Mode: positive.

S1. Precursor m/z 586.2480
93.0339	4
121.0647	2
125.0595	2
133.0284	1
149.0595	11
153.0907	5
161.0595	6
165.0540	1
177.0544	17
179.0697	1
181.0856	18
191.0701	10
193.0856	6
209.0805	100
[M+NH4]+ of C27H36O13; a weak lead is Citrusin B, COc1cc(C(O)C(CO)Oc2c(OC)cc(C=CCO)cc2OC)ccc1OC1OC(CO)C(O)C(O)C1O or something close to it. RT = 248 s.
Annotated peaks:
  149.0595 C9H9O2+
  153.0907 C9H13O2+
  161.0595 C10H9O2+
  177.0544 C10H9O3+
  181.0856 C10H13O3+
  191.0701 C11H11O3+
  193.0856 C11H13O3+
  209.0805 C11H13O4+
Ranked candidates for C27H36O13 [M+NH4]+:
  30% Citrusin B, COc1cc(C(O)C(CO)Oc2c(OC)cc(C=CCO)cc2OC)ccc1OC1OC(CO)C(O)C(O)C1O
  11% Guaiacylglycerol beta-sinapyl ether 7-O-glucoside, COc1cc(C(OC2OC(CO)C(O)C(O)C2O)C(CO)Oc2c(OC)cc(C=CCO)cc2OC)ccc1O
  3% COc1cc(C(O)C(CO)Oc2c(OC)cc(C=CCOC3OC(CO)C(O)C(O)C3O)cc2OC)ccc1O
  56% not listed

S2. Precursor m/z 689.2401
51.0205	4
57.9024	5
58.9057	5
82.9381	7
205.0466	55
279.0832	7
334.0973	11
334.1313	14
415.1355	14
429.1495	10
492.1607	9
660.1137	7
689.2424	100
Ion C32H42NaO15+, likely [M+Na]+ of C32H42O15; structure open. This scan alone may not settle the call. RT = 250 s.
Annotated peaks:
  205.0466 C9H10NaO4+
  279.0832 C12H16NaO6+
  415.1355 C20H24NaO8+
  689.2424 C32H42NaO15+ (precursor)

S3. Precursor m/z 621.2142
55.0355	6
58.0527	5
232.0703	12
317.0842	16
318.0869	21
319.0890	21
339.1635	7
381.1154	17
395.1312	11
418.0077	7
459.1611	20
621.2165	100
[M+Na]+ of C28H38O14; a weak lead is COc1cc(C(O)C(COC2OC(CO)C(O)C(O)C2O)Oc2c(OC)cc(C=CCO)cc2OC)cc(OC)c1O or something close to it. Class: Lignan glycosides. RT = 250 s.
Annotated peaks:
  232.0703 C11H13NaO4+•
  317.0842 C11H18NaO9+
  319.0890 C9H19O12+
  381.1154 C16H22NaO9+
  395.1312 C17H24NaO9+
  459.1611 C22H28NaO9+ (loss of C6H10O5)
  621.2165 C28H38NaO14+ (precursor)
Ranked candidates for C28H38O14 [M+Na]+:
  14% COc1cc(C(O)C(COC2OC(CO)C(O)C(O)C2O)Oc2c(OC)cc(C=CCO)cc2OC)cc(OC)c1O
  3% COc1cc(C=CCO)cc(OC)c1OC(CO)C(O)c1cc(OC)c(OC2OC(CO)C(O)C(O)C2O)c(OC)c1
  83% not listed

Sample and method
Sample origin: Actaea racemosa
Acquired on: Orbitrap Fusion
Study design: Survey of n-butanol extracts of many plant species and tissues (leaf, stem, flower) collected from a botanical garden, analysed by LC-MS/MS for plant peptides and metabolites. Each species and tissue is mostly a single extract, so the design does not support matched comparisons.
Setting: botanical garden, adult live plants
Material: stem
Dataset: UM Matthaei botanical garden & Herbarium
